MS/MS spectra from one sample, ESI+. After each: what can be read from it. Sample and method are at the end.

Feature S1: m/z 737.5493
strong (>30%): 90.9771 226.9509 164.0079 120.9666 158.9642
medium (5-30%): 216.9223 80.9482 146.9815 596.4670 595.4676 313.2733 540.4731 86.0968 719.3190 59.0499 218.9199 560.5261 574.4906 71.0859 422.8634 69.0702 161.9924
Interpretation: By mass alone: 86.0968 C5H12N+, 71.0859 C5H11+, 69.0702 C5H9+. RT 72.6 min.

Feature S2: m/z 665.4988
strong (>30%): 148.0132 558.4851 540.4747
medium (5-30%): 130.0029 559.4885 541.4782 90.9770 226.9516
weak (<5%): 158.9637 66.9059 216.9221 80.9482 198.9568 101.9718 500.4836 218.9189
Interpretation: Ion formula probably C36H71N2NaO5P+. This ion alone may not settle the call. RT 72.6 min.

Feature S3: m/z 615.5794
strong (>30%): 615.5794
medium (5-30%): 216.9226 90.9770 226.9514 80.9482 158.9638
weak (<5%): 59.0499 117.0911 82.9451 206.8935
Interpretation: Reads as inorganic or metal-containing ion. Confidence 0.80. RT 72.7 min.

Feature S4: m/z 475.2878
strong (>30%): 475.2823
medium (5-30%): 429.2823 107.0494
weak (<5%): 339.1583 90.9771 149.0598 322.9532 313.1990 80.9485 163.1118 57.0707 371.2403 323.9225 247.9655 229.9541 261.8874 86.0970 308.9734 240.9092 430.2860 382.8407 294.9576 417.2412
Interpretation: By mass alone: 163.1118 C11H15O+, 107.0494 C7H7O+, 86.0970 C5H12N+. RT 72.7 min.

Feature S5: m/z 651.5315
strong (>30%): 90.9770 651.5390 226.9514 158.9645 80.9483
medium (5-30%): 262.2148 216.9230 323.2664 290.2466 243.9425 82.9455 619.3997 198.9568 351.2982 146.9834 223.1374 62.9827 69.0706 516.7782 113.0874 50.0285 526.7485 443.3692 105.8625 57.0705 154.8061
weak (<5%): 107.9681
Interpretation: Reads as inorganic or metal-containing ion. Confidence 0.80. RT 72.7 min.

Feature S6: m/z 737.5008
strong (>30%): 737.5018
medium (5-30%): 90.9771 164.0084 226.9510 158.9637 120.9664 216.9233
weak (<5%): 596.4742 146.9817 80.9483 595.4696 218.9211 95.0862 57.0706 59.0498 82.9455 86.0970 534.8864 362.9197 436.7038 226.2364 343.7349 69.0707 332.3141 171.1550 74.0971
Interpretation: By mass alone: 95.0862 C7H11+, 86.0970 C5H12N+, 74.0971 C4H12N+, 59.0498 C3H7O+. RT 72.7 min.

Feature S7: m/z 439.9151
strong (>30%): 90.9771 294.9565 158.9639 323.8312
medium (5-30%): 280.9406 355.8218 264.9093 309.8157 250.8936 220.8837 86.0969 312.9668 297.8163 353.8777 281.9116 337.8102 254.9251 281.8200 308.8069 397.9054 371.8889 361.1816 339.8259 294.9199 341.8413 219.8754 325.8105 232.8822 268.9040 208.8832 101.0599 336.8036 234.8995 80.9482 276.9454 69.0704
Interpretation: Reads as inorganic or metal-containing ion. Confidence 0.80. RT 72.7 min.

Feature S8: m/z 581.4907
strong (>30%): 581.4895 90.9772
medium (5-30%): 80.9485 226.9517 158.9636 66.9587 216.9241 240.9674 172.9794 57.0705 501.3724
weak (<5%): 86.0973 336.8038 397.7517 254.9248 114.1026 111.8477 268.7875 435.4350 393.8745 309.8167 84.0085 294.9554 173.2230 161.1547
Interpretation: By mass alone: 114.1026 C5H12N3+, 84.0085 C3H2NO2+, 57.0705 C4H9+. RT 72.7 min.

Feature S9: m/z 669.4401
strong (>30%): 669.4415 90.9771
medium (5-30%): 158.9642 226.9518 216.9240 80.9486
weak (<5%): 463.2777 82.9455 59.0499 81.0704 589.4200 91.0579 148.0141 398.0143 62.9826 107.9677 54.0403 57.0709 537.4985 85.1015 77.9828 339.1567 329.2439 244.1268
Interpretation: Composition C42H63NaO3P+; not identified further. This ion alone may not settle the call. RT 72.8 min.

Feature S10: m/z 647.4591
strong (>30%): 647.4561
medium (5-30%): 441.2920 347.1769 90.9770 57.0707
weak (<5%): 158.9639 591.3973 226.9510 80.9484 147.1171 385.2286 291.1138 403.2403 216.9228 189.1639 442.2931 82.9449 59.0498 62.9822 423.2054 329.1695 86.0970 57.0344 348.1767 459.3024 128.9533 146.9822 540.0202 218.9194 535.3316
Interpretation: Precursor loses C4H8 to 591.3973. By mass alone: 147.1171 C11H15+. RT 72.8 min.

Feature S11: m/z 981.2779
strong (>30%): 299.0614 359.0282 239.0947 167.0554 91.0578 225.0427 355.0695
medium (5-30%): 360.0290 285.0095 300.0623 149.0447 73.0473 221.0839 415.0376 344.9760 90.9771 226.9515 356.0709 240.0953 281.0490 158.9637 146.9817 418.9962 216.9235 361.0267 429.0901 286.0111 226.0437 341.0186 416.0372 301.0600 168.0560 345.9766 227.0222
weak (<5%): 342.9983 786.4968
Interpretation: Reads as siloxane background ion. Confidence 0.95. RT 72.8 min.

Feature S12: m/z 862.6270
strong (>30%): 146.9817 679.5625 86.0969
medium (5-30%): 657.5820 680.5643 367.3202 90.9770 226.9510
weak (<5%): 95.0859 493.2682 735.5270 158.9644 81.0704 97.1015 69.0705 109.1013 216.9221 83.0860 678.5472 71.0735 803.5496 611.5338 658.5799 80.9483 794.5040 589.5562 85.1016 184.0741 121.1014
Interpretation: Ion formula probably C48H90NNaO8P+. Confidence 0.64. RT 72.9 min.
Assigned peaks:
  86.0969 C5H12N+
  95.0859 C7H11+
  146.9817 C2H5NaO4P+
  367.3202 C21H44NaO3+

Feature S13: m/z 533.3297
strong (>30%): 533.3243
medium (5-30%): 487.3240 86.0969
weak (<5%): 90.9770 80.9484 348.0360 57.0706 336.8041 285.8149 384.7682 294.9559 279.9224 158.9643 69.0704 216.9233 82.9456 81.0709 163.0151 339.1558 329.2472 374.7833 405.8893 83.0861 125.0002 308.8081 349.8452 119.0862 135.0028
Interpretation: By mass alone: 119.0862 C9H11+, 86.0969 C5H12N+, 83.0861 C6H11+, 69.0704 C5H9+. Possible markers: 86.0969 (leucine or isoleucine immonium). RT 72.9 min.

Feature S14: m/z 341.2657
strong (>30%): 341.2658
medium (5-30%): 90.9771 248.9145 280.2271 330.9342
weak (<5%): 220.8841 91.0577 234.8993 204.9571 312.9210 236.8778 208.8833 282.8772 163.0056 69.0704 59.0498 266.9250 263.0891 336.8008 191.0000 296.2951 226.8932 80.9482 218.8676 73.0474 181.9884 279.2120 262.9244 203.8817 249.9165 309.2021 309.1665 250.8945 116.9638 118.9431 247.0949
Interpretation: By mass alone: 69.0704 C5H9+, 59.0498 C3H7O+. RT 72.9 min.

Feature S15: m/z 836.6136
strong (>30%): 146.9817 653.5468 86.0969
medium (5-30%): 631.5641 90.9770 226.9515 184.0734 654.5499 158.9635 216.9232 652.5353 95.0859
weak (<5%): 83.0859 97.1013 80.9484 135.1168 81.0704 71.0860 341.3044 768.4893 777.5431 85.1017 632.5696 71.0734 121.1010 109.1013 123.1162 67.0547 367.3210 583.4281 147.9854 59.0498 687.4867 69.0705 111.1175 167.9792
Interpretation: Ion C46H88NNaO8P+, likely [M+Na]+ of C46H88NO8P; structure open. Likely class: Glycerophospholipids. Confidence 0.88. RT 72.9 min.
Assigned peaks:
  83.0859 C6H11+
  86.0969 C5H12N+
  95.0859 C7H11+
  97.1013 C7H13+
  135.1168 C10H15+
  146.9817 C2H5NaO4P+
  631.5641 C39H76NaO4+

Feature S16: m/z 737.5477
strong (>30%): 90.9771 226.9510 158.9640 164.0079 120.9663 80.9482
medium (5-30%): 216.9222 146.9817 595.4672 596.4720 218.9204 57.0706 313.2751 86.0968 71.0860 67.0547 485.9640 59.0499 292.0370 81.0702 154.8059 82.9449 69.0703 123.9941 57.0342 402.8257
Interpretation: By mass alone: 86.0968 C5H12N+, 81.0702 C6H9+, 71.0860 C5H11+, 69.0703 C5H9+, 67.0547 C5H7+. RT 73.0 min.

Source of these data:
Sample origin: Bathymodiolus brooksi
Mass spectrometer: Q Exactive
Preparation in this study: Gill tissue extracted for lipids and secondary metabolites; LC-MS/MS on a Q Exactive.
Sample: material: gill tissue
Project: Bathymodiolus comp
